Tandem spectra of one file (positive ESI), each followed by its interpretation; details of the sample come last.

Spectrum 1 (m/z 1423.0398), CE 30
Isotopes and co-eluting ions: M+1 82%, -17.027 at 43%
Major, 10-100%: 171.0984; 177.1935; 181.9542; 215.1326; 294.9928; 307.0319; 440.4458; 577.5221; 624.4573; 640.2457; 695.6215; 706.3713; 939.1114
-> Best ion formula, uncertain: C77H150NO17P2+. Much of the strong signal is not assigned to this ion. Observed at 3.4 min.

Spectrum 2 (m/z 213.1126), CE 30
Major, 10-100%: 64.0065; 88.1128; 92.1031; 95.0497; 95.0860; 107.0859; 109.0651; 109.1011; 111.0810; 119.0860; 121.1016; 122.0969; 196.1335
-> Best ion formula, uncertain: C11H17O4+. The call may need more than this one scan. Estimated probability 0.80. The spectrum may be mixed. Observed at 3.5 min.

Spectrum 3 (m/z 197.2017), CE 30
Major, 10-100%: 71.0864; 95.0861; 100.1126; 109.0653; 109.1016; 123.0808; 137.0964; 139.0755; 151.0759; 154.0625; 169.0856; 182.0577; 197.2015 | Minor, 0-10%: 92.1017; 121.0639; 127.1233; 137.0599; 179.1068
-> Low-mass fragments fit 127.1233 C7H15N2+, 109.1016 C8H13+, 100.1126 C6H14N+, 95.0861 C7H11+, 71.0864 C5H11+. The spectrum may be mixed. Observed at 3.5 min.

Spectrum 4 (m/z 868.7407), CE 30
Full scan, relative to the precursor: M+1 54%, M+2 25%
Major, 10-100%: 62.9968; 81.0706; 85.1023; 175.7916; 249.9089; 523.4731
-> Best ion formula, uncertain: C55H98NO6+. Observed at 3.5 min.

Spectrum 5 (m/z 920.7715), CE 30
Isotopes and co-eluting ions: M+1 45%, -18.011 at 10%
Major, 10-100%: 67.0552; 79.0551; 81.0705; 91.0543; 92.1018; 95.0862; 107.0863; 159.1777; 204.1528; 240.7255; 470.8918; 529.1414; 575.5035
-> Fragments: 107.0863 C8H11+, 95.0862 C7H11+, 81.0705 C6H9+, 79.0551 C6H7+. The ion is C59H102NO6+. Observed at 3.5 min.

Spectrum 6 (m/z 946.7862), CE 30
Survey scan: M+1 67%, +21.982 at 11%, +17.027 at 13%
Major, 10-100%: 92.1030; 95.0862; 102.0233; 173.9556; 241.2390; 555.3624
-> Best ion formula, uncertain: C59H105NNaO6+. This ion alone may not settle the call. Much of the strong signal is not assigned to this ion. Observed at 3.5 min.

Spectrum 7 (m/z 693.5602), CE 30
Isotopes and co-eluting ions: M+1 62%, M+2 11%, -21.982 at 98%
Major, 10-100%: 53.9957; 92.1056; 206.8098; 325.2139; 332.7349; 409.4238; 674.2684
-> Best ion formula, uncertain: C47H74NaO2+. This ion alone may not settle the call. Much of the strong signal is not assigned to this ion. Observed at 3.5 min.

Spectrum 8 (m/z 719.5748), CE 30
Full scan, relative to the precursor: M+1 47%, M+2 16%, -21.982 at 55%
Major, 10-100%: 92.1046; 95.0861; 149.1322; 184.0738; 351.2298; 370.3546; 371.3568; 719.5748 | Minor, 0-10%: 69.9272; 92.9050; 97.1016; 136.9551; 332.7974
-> The ion is C49H76NaO2+. This ion alone may not settle the call. Observed at 3.6 min.

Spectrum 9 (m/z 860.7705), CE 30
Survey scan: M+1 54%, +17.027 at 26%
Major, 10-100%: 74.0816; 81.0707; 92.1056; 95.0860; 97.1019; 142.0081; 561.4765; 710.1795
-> Best ion formula, uncertain: C54H102NO6+. A better scan would help confirm this. Much of the strong signal is not assigned to this ion. Observed at 3.6 min.

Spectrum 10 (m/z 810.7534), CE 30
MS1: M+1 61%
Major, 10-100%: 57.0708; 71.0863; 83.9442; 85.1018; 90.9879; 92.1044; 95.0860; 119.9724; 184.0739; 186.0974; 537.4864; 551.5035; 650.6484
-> Low-mass fragments fit 95.0860 C7H11+, 85.1018 C6H13+, 71.0863 C5H11+, 57.0708 C4H9+. Observed at 3.6 min.

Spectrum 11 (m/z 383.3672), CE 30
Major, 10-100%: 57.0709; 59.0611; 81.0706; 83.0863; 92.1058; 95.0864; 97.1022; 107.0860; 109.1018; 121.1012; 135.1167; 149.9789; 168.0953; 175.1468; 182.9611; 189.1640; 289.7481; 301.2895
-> Best ion formula, uncertain: C28H47+. Estimated probability 0.76. The spectrum may be mixed. Observed at 3.6 min.
Ranked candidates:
Campesterol, CC(C)C(C)CCC(C)C1CCC2C3CC=C4CC(O)CCC4(C)C3CCC12C as [M+H-H2O]+ (0.09)
Spongesterol, CC(C)C(C)C=CC(C)C1CCC2C3CCC4CC(O)CCC4(C)C3CCC12C as [M+H-H2O]+ (0.04)
CC=CCCC(C)C1CCC2C3CCC4C5CC5(C)CCC4(C)C3CCC12C as [M+H]+ (0.03)
not listed (0.84)

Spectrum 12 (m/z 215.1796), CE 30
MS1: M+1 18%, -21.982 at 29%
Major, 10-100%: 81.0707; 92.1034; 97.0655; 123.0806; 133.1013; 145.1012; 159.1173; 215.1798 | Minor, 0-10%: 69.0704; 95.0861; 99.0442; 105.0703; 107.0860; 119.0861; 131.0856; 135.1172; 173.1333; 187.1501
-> Mass differences fit C2H4 to 187.1501, C3H6 to 173.1333, C4H8 to 159.1173. The ion is C16H23+. Estimated probability 0.99. Observed at 3.6 min.

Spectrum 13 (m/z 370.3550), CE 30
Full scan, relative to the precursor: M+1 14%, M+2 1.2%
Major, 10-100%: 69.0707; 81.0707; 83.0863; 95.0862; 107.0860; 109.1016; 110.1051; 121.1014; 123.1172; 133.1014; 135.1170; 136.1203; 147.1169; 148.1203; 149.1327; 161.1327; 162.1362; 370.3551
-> The ion is C27H45+. Class: Steroids and steroid derivatives. What was isolated is the M+1 isotope of that ion. Estimated probability 0.98. Observed at 3.6 min.

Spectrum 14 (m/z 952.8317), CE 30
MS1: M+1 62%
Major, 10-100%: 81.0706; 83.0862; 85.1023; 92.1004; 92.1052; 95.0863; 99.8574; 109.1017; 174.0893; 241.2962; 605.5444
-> Best ion formula, uncertain: C61H110NO6+. Observed at 3.6 min.

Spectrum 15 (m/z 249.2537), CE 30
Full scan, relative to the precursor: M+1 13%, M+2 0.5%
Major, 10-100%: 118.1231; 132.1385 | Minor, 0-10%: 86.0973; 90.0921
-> Low-mass fragments fit 132.1385 C7H18NO+, 118.1231 C6H16NO+. Observed at 3.6 min.

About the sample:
Organism or sample type: Homo sapiens
MS platform: Thermo Q Exactive Orbitrap
Method: positive ion mode, C18 reversed phase
Extract: methanol
Material: melanoma cells
Strain: A375
This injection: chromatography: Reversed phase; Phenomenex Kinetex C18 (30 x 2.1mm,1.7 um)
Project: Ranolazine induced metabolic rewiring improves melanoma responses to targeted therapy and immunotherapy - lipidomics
